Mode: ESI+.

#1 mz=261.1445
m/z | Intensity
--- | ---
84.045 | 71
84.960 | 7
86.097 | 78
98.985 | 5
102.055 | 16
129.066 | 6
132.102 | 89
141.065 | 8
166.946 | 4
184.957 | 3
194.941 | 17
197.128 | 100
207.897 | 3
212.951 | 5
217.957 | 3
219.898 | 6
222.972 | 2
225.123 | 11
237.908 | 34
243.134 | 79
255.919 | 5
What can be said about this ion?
[M+H]+ of C11H20N2O5; a weak lead is Glu-Leu, CC(C)CC(NC(=O)C(N)CCC(=O)O)C(=O)O or something close to it. RT = 70 s.
Candidates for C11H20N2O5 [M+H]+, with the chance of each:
- Glu-Leu, CC(C)CC(NC(=O)C(N)CCC(=O)O)C(=O)O (0.41)
- none of these (0.59)
Peak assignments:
- 243.134 C11H19N2O4+ (loss of H2O)
- 225.123 C11H17N2O3+ (loss of 2 H2O)
- 197.128 C10H17N2O2+ (loss of CH2O2 + H2O)
- 141.065 C6H9N2O2+
- 132.102 C6H14NO2+
- 129.066 C5H9N2O2+
- 102.055 C4H8NO2+
- 86.097 C5H12N+
- 84.045 C4H6NO+

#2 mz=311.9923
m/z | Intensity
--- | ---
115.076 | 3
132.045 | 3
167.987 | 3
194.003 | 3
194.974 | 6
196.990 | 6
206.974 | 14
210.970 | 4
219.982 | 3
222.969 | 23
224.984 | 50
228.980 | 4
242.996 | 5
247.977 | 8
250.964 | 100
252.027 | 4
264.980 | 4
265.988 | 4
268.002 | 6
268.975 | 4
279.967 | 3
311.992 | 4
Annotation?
Likely inorganic or metal-containing ion. RT = 145 s

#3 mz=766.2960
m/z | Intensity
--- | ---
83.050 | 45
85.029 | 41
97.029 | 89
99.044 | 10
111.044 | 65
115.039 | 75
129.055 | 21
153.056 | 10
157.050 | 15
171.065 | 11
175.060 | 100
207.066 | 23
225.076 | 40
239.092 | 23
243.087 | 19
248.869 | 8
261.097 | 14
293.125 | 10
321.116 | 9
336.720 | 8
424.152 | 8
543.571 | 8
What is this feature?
Ion C29H52NO22+, likely [M+NH4]+ of C29H48O22; structure open. RT = 157 s.
Peak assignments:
- 293.125 C12H21O8+
- 261.097 C11H17O7+
- 243.087 C11H15O6+
- 239.092 C12H15O5+
- 225.076 C11H13O5+
- 207.066 C11H11O4+
- 175.060 C7H11O5+
- 171.065 C8H11O4+
- 157.050 C7H9O4+
- 153.056 C8H9O3+
- 129.055 C6H9O3+
- 115.039 C5H7O3+
- 111.044 C6H7O2+
- 99.044 C5H7O2+
- 97.029 C5H5O2+
- 85.029 C4H5O2+
- 83.050 C5H7O+

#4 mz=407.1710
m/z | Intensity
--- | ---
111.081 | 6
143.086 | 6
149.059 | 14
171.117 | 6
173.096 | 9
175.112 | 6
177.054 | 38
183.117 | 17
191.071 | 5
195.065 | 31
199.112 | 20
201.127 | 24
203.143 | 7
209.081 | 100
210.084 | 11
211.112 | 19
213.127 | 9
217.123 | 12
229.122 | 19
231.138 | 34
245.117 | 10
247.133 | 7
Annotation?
Tentative composition C21H27O8+. A better scan would help confirm this. RT = 168 s.
Peak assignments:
- 247.133 C15H19O3+
- 245.117 C15H17O3+
- 231.138 C15H19O2+
- 229.122 C15H17O2+
- 217.123 C14H17O2+
- 213.127 C15H17O+
- 211.112 C15H15O+
- 209.081 C11H13O4+
- 203.143 C14H19O+
- 201.127 C14H17O+
- 199.112 C14H15O+
- 195.065 C10H11O4+
- 191.071 C11H11O3+
- 183.117 C14H15+
- 177.054 C10H9O3+
- 175.112 C12H15O+
- 173.096 C12H13O+
- 171.117 C13H15+
- 149.059 C9H9O2+
- 143.086 C11H11+
- 111.081 C7H11O+

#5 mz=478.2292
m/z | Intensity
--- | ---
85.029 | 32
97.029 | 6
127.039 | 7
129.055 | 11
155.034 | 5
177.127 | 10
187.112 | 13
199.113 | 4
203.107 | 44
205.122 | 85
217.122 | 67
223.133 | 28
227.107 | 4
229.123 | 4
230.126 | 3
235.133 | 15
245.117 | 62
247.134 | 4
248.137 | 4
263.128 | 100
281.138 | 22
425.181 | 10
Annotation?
Ion C21H36NO11+, likely [M+NH4]+ of C21H32O11; structure open. RT = 152 s.
Peak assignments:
- 425.181 C21H29O9+ (loss of 2 H2O + NH3)
- 281.138 C15H21O5+
- 245.117 C15H17O3+
- 235.133 C14H19O3+
- 229.123 C15H17O2+
- 223.133 C13H19O3+
- 217.122 C14H17O2+
- 205.122 C13H17O2+
- 203.107 C13H15O2+
- 187.112 C13H15O+
- 177.127 C12H17O+
- 155.034 C7H7O4+
- 129.055 C6H9O3+
- 127.039 C6H7O3+
- 97.029 C5H5O2+
- 85.029 C4H5O2+

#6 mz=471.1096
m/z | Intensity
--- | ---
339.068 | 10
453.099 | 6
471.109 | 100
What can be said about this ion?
Tentative composition C18H24NaO13+. A better scan would help confirm this. RT = 140 s

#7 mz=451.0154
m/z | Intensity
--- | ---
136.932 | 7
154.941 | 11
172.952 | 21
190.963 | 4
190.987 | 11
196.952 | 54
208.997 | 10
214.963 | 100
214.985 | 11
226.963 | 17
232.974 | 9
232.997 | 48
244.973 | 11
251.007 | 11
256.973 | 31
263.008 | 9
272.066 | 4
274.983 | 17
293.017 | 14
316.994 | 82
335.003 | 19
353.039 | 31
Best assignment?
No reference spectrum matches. No confident formula. Losses from the precursor: H3PO4 to 353.039, C6H8O6 to 274.983. RT = 46 s

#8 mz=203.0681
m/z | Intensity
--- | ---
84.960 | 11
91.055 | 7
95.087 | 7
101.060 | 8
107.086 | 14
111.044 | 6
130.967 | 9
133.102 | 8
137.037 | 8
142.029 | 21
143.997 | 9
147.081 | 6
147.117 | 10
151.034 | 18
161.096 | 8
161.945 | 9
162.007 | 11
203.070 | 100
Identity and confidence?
Ion formula C10H12NaO3+; adduct and structure open. A better scan would help confirm this. RT = 145 s

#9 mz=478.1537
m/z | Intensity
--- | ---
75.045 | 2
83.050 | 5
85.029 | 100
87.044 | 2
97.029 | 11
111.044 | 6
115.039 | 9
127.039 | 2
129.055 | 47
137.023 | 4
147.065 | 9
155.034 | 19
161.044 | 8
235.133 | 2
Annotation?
Likely magnesium adduct ion: MgC15H33NO12Cl+. RT = 165 s

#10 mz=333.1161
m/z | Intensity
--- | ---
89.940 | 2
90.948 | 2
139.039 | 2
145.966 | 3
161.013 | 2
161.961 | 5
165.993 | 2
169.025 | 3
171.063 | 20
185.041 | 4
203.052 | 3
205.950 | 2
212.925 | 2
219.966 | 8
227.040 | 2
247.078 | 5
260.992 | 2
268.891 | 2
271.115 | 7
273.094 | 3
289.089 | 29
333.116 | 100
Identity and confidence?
Tentative composition C12H22NaO9+. RT = 52 s.
Peak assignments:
- 333.116 precursor
- 289.089 C10H18NaO8+ (loss of C2H4O)
- 271.115 C11H20NaO6+ (loss of CH2O3)
- 247.078 C8H16NaO7+ (loss of C4H6O2)
- 227.040 C6H11O9+
- 203.052 C6H12NaO6+
- 171.063 C6H12NaO4+
- 139.039 C7H7O3+

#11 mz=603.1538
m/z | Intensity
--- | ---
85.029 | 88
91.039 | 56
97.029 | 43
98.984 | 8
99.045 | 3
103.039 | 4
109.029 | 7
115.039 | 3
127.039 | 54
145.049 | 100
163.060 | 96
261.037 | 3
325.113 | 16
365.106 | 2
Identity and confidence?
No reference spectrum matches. No confident formula. Small ions: 127.039 C6H7O3+, 109.029 C6H5O2+, 97.029 C5H5O2+, 91.039 C3H7O3+, 85.029 C4H5O2+. RT = 44 s

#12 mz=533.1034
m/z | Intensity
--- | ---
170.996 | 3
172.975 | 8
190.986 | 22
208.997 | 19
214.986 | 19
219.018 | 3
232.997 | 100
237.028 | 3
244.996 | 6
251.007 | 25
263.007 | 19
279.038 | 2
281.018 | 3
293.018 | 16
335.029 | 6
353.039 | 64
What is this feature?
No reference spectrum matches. Tentative formulas, best first: C15H27N4O13P2+ (98% of fragment height). RT = 41 s

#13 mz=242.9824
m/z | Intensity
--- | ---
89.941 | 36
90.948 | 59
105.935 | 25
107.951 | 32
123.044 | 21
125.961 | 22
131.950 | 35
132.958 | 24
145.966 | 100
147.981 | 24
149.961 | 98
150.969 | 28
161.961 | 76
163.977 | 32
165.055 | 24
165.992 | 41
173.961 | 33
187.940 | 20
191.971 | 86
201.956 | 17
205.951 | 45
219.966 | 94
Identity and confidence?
Likely inorganic or metal-containing ion. RT = 141 s

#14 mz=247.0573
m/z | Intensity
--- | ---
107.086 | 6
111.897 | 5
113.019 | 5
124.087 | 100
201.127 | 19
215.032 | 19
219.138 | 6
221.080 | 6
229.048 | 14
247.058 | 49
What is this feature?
Ion formula C11H12NaO5+; adduct and structure open. Another ion of the same compound would help confirm this. RT = 104 s

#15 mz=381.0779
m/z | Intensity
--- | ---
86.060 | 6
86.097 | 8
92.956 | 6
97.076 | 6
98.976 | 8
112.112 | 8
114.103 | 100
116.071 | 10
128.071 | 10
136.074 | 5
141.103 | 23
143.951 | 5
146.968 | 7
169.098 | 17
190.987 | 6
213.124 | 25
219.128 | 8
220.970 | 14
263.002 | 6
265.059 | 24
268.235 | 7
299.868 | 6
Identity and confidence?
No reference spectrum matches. No confident formula. Small ions: 169.098 C8H13N2O2+, 141.103 C7H13N2O+, 128.071 C6H10NO2+, 116.071 C5H10NO2+, 114.103 C5H12N3+, 112.112 C7H14N+, 97.076 C5H9N2+, 86.097 C5H12N+, 86.060 C4H8NO+. RT = 48 s

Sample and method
Species: Stachytarpheta cayennensis
Mass spectrometer: Q Exactive
Latitude and longitude as deposited: 21.63 N, 158.04 W
Material: plant
Extract: methanol-water (4:1)
Method: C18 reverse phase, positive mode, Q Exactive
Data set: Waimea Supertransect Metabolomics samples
